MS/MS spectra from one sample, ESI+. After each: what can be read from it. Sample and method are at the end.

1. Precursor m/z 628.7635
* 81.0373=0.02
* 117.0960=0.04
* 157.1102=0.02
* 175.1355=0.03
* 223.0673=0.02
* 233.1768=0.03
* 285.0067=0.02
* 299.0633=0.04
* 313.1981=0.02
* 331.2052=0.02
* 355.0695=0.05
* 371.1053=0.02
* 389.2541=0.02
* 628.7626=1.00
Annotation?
Likely siloxane background ion. This scan alone may not settle the call. Confidence 0.93. Elutes at 9.1 min.

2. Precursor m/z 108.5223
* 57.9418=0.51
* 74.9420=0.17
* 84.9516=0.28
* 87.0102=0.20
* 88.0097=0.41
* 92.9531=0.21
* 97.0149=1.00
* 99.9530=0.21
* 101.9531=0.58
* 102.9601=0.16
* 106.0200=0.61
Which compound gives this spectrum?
Likely inorganic or metal-containing ion. This scan alone may not settle the call. Confidence 0.78. Elutes at 9.7 min.

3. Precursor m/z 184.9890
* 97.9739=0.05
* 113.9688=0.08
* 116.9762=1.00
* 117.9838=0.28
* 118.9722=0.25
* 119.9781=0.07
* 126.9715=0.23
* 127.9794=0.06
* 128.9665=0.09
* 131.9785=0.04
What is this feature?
Likely inorganic or metal-containing ion. Confidence 0.80. Elutes at 9.7 min.

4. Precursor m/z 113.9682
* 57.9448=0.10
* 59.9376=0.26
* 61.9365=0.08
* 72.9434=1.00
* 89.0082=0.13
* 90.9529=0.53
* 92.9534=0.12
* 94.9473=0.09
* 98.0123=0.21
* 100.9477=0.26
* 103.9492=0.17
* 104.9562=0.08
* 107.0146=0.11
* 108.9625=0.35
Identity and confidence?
Likely inorganic or metal-containing ion. Confidence 0.80. Elutes at 9.8 min.

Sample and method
Source: Staphylococcus aureus
MS platform: maXis
Preparation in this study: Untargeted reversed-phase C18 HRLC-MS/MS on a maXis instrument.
Run details: medium: CA-MHB; method: RP-C18 untargeted HRLC-MS/MS, maXis
Study: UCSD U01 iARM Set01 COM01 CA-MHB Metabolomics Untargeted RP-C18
